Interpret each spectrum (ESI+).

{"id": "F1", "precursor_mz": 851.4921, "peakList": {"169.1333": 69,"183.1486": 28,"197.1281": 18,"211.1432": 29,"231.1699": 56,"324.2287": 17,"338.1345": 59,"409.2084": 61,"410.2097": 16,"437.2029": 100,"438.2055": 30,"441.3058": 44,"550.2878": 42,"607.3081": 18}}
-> No confident match or formula. RT 5.2 min.

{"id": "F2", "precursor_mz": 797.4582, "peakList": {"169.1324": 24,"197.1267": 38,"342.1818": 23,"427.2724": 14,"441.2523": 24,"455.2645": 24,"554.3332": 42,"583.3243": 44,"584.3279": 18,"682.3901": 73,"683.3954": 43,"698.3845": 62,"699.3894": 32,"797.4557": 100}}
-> Ion C40H61N8O9+, likely [M+H]+ of C40H60N8O9; structure open. (p = 0.82). RT 4.3 min.
Peaks:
- m/z 342.1818 C19H24N3O3+
- m/z 682.3901 C35H52N7O7+
- m/z 683.3954 C39H51N6O5+
- m/z 698.3845 C35H52N7O8+ (C5H9NO lost)
- m/z 699.3894 C39H51N6O6+ (CH10N2O3 lost)
- m/z 797.4557 C40H61N8O9+ (precursor)
Ranked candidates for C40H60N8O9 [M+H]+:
- CC(C)CC(NC(=O)C(Cc1ccccc1)NC(=O)C1CCCN1C(=O)C1CCCN1C(=O)C(N)C(C)C)C(=O)NC(CCC(N)=O)C(=O)N1CCCC1C(=O)O 0.12
- not listed 0.88

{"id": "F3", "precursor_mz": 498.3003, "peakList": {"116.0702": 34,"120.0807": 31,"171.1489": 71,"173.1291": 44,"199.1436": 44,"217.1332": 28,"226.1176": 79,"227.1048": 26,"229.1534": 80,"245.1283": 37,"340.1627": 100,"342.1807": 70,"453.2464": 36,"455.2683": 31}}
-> By mass alone: 120.0807 C8H10N+, 116.0702 C5H10NO2+. Commonly read as 120.0807 (phenylalanine immonium), though other structures fit. RT 4.6 min.

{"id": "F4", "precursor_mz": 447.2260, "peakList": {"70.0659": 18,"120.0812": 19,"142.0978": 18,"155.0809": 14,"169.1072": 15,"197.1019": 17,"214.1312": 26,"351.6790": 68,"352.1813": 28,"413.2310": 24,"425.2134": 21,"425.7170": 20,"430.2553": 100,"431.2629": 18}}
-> By mass alone: 120.0812 C8H10N+, 70.0659 C4H8N+. Commonly read as 120.0812 (phenylalanine immonium), 70.0659 (proline immonium), though other structures fit. RT 4.5 min.

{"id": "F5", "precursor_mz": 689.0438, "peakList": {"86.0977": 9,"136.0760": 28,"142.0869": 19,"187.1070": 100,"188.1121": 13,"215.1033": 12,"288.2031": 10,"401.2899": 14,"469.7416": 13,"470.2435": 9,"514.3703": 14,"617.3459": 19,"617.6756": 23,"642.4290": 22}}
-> By mass alone: 142.0869 C7H12NO2+, 136.0760 C8H10NO+. Commonly read as 136.0760 (tyrosine immonium), though other structures fit. RT 5.3 min.

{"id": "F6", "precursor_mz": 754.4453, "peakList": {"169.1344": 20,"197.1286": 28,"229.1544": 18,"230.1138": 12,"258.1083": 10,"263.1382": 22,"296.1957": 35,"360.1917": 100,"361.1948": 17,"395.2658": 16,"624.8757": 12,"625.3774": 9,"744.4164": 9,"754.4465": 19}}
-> Ion C39H60N7O8+, likely [M+H]+ of C39H59N7O8; structure open. Likely class: Polypeptides. (p = 0.88). RT 4.5 min.
Peaks:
- m/z 169.1344 C9H17N2O+
- m/z 197.1286 C10H17N2O2+
- m/z 229.1544 C11H21N2O3+
- m/z 263.1382 C14H19N2O3+
- m/z 296.1957 C15H26N3O3+
- m/z 625.3774 C38H49N4O4+
- m/z 754.4465 C39H60N7O8+ (precursor)
Ranked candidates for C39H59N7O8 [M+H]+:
- CC(C)C(N)C(=O)N1CCCC1C(=O)NC(C(=O)NC(C(=O)N1CCCC1C(=O)N1CCCC1C(=O)NC(Cc1ccccc1)C(=O)O)C(C)C)C(C)C (in silico) 0.19
- CC(C)C(NC(=O)C1CCCN1)C(=O)NC(C(=O)NC(C(=O)N1CCCC1C(=O)N1CCCC1C(=O)NC(Cc1ccccc1)C(=O)O)C(C)C)C(C)C (in silico) 0.03
- not listed 0.78

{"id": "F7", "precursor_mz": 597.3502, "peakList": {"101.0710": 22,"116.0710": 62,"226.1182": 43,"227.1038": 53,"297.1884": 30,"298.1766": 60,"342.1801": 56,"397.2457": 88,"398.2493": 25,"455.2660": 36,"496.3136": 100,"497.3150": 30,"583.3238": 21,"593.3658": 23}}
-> By mass alone: 116.0710 C5H10NO2+, 101.0710 C4H9N2O+. RT 4.7 min.

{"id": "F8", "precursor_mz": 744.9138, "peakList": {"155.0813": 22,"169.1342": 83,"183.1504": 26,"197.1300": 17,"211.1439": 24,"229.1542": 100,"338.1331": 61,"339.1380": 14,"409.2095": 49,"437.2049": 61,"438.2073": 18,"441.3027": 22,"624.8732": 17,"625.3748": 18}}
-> By mass alone: 169.1342 C9H17N2O+. RT 4.8 min.

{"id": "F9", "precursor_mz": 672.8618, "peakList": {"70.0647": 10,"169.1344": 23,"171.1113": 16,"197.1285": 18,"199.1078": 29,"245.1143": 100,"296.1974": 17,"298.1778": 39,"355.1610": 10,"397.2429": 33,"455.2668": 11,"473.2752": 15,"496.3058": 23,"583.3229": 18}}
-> By mass alone: 169.1344 C9H17N2O+, 70.0647 C4H8N+. RT 4.7 min.

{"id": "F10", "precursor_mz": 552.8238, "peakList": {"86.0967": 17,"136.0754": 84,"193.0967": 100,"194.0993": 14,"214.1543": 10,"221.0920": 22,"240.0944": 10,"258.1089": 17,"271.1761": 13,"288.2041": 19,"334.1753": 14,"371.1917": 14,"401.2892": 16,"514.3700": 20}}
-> By mass alone: 86.0967 C5H12N+. Commonly read as 86.0967 (leucine or isoleucine immonium), though other structures fit. RT 4.8 min.

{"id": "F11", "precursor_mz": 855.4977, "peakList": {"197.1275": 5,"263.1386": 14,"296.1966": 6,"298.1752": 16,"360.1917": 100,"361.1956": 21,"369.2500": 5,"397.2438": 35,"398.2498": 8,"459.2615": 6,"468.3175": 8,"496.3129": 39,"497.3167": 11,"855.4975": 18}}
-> Tentatively CC(C)C(NC(=O)C(NC(=O)C1CCCN1C(=O)C(N)C(C)O)C(C)C)C(=O)NC(C(=O)N1CCCC1C(=O)N1CCCC1C(=O)NC(Cc1ccccc1)C(=O)O)C(C)C or a related isomer (C43H66N8O10, [M+H]+). Likely class: Polypeptides. (p = 0.60). RT 4.5 min.
Peaks:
- m/z 197.1275 C10H17N2O2+
- m/z 263.1386 C14H19N2O3+
- m/z 296.1966 C15H26N3O3+
- m/z 298.1752 C14H24N3O4+
- m/z 855.4975 C43H67N8O10+ (precursor)
Ranked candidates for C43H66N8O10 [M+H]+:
- CC(C)C(NC(=O)C(NC(=O)C1CCCN1C(=O)C(N)C(C)O)C(C)C)C(=O)NC(C(=O)N1CCCC1C(=O)N1CCCC1C(=O)NC(Cc1ccccc1)C(=O)O)C(C)C 0.60
- not listed 0.40

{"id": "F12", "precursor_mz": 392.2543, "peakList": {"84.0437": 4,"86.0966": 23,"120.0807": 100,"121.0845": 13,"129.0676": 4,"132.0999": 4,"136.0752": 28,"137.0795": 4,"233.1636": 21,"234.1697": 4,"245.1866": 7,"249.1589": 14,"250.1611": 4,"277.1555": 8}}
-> Tentatively Phe-Leu-Ile, CCC(C)C(NC(=O)C(CC(C)C)NC(=O)C(N)Cc1ccccc1)C(=O)O or a related isomer (C21H33N3O4, [M+H]+). Likely class: Polypeptides. (p = 0.52). RT 4.3 min.
Peaks:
- m/z 84.0437 C4H6NO+
- m/z 86.0966 C5H12N+
- m/z 120.0807 C8H10N+
- m/z 136.0752 C8H10NO+
- m/z 233.1636 C14H21N2O+
- m/z 245.1866 C12H25N2O3+
- m/z 249.1589 C14H21N2O2+
- m/z 277.1555 C15H21N2O3+

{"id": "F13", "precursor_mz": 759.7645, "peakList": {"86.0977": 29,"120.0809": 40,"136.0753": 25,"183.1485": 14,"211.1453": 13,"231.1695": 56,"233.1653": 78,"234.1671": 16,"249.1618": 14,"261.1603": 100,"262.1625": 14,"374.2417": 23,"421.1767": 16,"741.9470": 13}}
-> By mass alone: 120.0809 C8H10N+. Commonly read as 120.0809 (phenylalanine immonium), though other structures fit. RT 5.3 min.

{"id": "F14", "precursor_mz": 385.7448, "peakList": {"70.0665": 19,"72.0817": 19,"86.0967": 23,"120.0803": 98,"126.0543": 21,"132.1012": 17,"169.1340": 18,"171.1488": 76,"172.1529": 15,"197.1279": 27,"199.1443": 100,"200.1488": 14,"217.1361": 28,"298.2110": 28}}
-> By mass alone: 169.1340 C9H17N2O+, 120.0803 C8H10N+, 86.0967 C5H12N+, 72.0817 C4H10N+. Commonly read as 120.0803 (phenylalanine immonium), 86.0967 (leucine or isoleucine immonium), though other structures fit. RT 4.8 min.

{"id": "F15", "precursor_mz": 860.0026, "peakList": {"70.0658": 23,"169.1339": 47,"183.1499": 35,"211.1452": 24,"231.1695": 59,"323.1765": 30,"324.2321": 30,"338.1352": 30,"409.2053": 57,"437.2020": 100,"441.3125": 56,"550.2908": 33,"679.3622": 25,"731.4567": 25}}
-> By mass alone: 169.1339 C9H17N2O+, 70.0658 C4H8N+. Commonly read as 70.0658 (proline immonium), though other structures fit. RT 5.2 min.

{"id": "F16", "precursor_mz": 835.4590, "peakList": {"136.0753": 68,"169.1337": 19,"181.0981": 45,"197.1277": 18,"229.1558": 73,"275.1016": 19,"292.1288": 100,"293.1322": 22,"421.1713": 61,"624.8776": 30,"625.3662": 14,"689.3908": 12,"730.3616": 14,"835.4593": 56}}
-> Ion formula probably C39H63N8O12+. This scan alone may not settle the call. (p = 0.62). RT 4.6 min.
Peaks:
- m/z 136.0753 C8H10NO+
- m/z 169.1337 C9H17N2O+
- m/z 181.0981 C9H13N2O2+
- m/z 197.1277 C10H17N2O2+
- m/z 229.1558 C11H21N2O3+
- m/z 275.1016 C14H15N2O4+
- m/z 730.3616 C36H52N5O11+
- m/z 835.4593 C39H63N8O12+ (precursor)

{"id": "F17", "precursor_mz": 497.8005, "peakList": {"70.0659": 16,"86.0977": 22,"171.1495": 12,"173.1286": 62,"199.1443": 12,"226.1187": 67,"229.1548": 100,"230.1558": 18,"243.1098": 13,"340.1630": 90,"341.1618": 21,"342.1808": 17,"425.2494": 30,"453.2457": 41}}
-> By mass alone: 171.1495 C9H19N2O+, 70.0659 C4H8N+. Commonly read as 70.0659 (proline immonium), though other structures fit. RT 4.6 min.

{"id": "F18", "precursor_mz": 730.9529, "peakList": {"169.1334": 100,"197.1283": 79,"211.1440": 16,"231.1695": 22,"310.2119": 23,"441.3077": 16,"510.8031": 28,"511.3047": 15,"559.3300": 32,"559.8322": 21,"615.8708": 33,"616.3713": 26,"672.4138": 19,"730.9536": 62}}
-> Not annotated. RT 4.9 min.

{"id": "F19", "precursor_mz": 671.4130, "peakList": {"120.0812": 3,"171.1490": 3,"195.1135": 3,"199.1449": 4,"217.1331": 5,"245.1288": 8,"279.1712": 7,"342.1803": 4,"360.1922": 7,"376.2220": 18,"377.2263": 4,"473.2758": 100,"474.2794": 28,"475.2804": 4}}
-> Tentatively CC(C)CC(NC(=O)C(Cc1ccccc1)NC(=O)C1CCCN1C(=O)C1CCCN1C(=O)C(NC(=O)C(N)C(C)C)C(C)C)C(=O)O or a related isomer (C35H54N6O7, [M+H]+). Likely class: Polypeptides. (p = 0.58). RT 4.5 min.
Peaks:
- m/z 217.1331 C13H17N2O+
- m/z 245.1288 C14H17N2O2+
- m/z 279.1712 C15H23N2O3+
- m/z 342.1803 C19H24N3O3+
- m/z 360.1922 C19H26N3O4+
- m/z 376.2220 C20H30N3O4+
- m/z 473.2758 C25H37N4O5+
Ranked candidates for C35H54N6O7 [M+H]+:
- CC(C)CC(NC(=O)C(Cc1ccccc1)NC(=O)C1CCCN1C(=O)C1CCCN1C(=O)C(NC(=O)C(N)C(C)C)C(C)C)C(=O)O 0.58
- CCC(C)C(NC(=O)C(Cc1ccccc1)NC(=O)C1CCCN1C(=O)C1CCCN1C(=O)C(NC(=O)C(N)C(C)C)C(C)C)C(=O)O (in silico) 0.05
- not listed 0.37

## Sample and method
Source given for the study: food metagenome
Mass spectrometer: maXis
Run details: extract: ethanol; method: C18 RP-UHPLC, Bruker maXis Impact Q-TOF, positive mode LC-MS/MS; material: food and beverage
Dataset: Global Foodomics dataset 3500
